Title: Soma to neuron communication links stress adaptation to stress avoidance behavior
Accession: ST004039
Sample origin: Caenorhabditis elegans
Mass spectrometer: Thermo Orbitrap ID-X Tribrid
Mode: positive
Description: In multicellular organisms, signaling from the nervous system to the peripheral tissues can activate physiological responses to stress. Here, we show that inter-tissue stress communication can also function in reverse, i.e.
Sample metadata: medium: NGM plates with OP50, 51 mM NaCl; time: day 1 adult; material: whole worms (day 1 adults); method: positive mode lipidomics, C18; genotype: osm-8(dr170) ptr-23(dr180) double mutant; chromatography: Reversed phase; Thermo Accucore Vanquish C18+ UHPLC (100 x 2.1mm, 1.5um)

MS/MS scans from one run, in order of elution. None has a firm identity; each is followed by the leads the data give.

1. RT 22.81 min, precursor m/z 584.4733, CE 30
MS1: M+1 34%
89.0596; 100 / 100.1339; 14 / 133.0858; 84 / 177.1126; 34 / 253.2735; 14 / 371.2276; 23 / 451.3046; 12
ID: [M+NH4]+ of C30H62O9; a weak lead is CCCCCCCCCCCCCCOCCOCCOCCOCCOCCOCCOCCOCCO or something close to it. Likely class: Organooxygen compounds.
Peak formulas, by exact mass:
- 371.2276 C16H35O9+
- 177.1126 C8H17O4+
- 133.0858 C6H13O3+
- 89.0596 C4H9O2+
Candidates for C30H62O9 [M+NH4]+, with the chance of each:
- CCCCCCCCCCCCCCOCCOCCOCCOCCOCCOCCOCCOCCO 60%
- none of these 40%

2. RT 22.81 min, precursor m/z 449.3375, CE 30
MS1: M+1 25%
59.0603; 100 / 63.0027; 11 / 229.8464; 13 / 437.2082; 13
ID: Ion formula probably C26H45N2O4+. This scan alone may not settle the call.
Peak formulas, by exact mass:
- 59.0603 C2H7N2+

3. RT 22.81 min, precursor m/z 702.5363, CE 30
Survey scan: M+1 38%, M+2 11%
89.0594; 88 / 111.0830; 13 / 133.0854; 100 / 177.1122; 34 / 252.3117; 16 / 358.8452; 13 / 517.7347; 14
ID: Ion C35H76NO12+, likely [M+NH4]+ of C35H72O12; structure open. Likely class: Organooxygen compounds.
Peak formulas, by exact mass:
- 177.1122 C8H17O4+
- 133.0854 C6H13O3+
- 89.0594 C4H9O2+
Candidates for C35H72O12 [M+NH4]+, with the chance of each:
- CCCCCCCCCCCCCOCCOCCOCCOCCOCCOCCOCCOCCOCCOCCOCCO 46%
- CC(C)CCCCCCCCCCOCCOCCOCCOCCOCCOCCOCCOCCOCCOCCOCCO 4%
- none of these 50%

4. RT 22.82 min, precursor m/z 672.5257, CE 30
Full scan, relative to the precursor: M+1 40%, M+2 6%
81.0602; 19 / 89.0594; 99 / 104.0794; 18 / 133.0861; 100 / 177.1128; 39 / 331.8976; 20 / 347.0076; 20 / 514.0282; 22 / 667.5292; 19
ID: [M+NH4]+ of C34H70O11; a weak lead is CCCCCCCCCCCCCCOCCOCCOCCOCCOCCOCCOCCOCCOCCOCCO or something close to it. This scan alone may not settle the call.
Peak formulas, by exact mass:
- 177.1128 C8H17O4+
- 133.0861 C6H13O3+
- 89.0594 C4H9O2+
Candidates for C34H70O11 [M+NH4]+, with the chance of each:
- CCCCCCCCCCCCCCOCCOCCOCCOCCOCCOCCOCCOCCOCCOCCO 20%
- CCCCCCCOCCOCCOCCOCCOCCOCCOCCOCCOCCOCCOCCCCCCC 3%
- none of these 77%

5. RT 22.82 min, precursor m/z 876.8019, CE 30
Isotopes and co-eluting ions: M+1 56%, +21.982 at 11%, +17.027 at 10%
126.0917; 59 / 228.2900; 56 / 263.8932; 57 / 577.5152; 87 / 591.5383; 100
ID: Ion formula probably C55H106NO6+.

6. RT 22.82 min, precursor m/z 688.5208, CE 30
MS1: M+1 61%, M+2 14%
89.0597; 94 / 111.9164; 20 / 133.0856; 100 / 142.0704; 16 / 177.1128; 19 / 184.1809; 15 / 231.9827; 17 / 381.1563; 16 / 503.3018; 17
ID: [M+NH4]+ of C34H70O12; a weak lead is CCCCCCCCCCCCOCCOCCOCCOCCOCCOCCOCCOCCOCCOCCOCCO or something close to it. This scan alone may not settle the call.
Peak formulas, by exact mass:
- 177.1128 C8H17O4+
- 133.0856 C6H13O3+
- 89.0597 C4H9O2+
Candidates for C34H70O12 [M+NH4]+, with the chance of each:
- CCCCCCCCCCCCOCCOCCOCCOCCOCCOCCOCCOCCOCCOCCOCCO 20%
- CCCCCCCOCCOCCOCCOCCOCCOCCOCCOCCOCCOCCOCCOCCCCC 3%
- CCCCCCOCCOCCOCCOCCOCCOCCOCCOCCOCCOCCOCCOCCCCCC 3%
- none of these 74%

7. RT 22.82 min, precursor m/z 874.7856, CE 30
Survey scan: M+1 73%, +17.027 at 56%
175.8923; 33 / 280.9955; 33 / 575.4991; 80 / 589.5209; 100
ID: The ion is C55H104NO6+.

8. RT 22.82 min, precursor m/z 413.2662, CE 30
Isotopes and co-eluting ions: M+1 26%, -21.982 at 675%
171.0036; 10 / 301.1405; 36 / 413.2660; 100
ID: Ion formula probably C24H38NaO4+. This scan alone may not settle the call.
Peak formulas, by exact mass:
- 413.2660 precursor
- 301.1405 C16H22NaO4+ loss of C8H16
Candidates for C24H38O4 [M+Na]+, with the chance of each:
- Dioctyl Phthalate, CCCCCCCCOC(=O)c1ccccc1C(=O)OCCCCCCCC 9%
- Diisooctyl phthalate, CC(C)CCCCCOC(=O)c1ccccc1C(=O)OCCCCCC(C)C 8%
- none of these 83%

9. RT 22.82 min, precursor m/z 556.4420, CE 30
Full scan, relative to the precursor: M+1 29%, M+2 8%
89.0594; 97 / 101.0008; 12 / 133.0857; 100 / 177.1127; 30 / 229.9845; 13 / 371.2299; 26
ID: [M+NH4]+ of C28H58O9; probably Octaethylene glycol monododecyl ether, CCCCCCCCCCCCOCCOCCOCCOCCOCCOCCOCCOCCO or a near isomer. Likely class: Organooxygen compounds.
Peak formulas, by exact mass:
- 177.1127 C8H17O4+
- 133.0857 C6H13O3+
- 89.0594 C4H9O2+
Candidates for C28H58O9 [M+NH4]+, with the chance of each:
- Octaethylene glycol monododecyl ether, CCCCCCCCCCCCOCCOCCOCCOCCOCCOCCOCCOCCO 75%
- none of these 25%

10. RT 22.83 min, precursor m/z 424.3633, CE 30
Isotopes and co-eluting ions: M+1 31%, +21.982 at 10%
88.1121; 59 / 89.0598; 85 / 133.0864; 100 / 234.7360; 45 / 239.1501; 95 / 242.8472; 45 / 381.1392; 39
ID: The ion is C22H50NO6+. Likely class: Organooxygen compounds. This scan alone may not settle the call.

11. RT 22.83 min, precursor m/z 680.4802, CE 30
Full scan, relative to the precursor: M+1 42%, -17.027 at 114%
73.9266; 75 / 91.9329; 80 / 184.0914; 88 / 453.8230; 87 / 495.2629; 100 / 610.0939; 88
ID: Ion formula probably C42H67NO4P+. This scan alone may not settle the call. Much of the strong signal is not assigned to this ion.

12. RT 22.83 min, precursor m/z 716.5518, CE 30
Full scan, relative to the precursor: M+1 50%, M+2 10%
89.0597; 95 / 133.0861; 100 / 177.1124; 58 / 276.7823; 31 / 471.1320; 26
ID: Ion C36H78NO12+, likely [M+NH4]+ of C36H74O12; structure open.
Peak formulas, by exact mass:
- 177.1124 C8H17O4+
- 133.0861 C6H13O3+
- 89.0597 C4H9O2+

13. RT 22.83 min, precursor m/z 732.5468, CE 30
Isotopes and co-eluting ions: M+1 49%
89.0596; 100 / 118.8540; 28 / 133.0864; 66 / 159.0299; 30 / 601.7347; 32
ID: Ion C36H78NO13+, likely [M+NH4]+ of C36H74O13; structure open.
Peak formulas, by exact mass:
- 133.0864 C6H13O3+
- 89.0596 C4H9O2+
Candidates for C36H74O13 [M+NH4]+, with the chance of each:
- CCCCCCCCCCCCOCCOCCOCCOCCOCCOCCOCCOCCOCCOCCOCCOCCO 26%
- none of these 74%

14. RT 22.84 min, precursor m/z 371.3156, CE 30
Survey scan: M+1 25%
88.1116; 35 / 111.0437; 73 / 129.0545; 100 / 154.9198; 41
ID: Ion formula probably C22H43O4+.
Peak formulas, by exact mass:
- 129.0545 C6H9O3+
- 111.0437 C6H7O2+

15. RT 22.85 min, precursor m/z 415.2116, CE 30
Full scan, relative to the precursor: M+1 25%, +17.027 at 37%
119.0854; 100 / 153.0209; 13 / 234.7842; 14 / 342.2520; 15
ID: Ion formula probably C24H31O6+.
Peak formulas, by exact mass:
- 119.0854 C9H11+
Candidates, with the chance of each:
- Schizandrin, COc1cc2c(c(OC)c1OC)-c1c(cc(OC)c(OC)c1OC)CC(C)(O)C(C)C2 as [M+H-H2O]+ 26%
- CCc1ccc(C2OC3COC(c4ccc(CC)cc4)OC3C(C(O)CO)O2)cc1 as [M+H]+ 4%
- none of these 70%
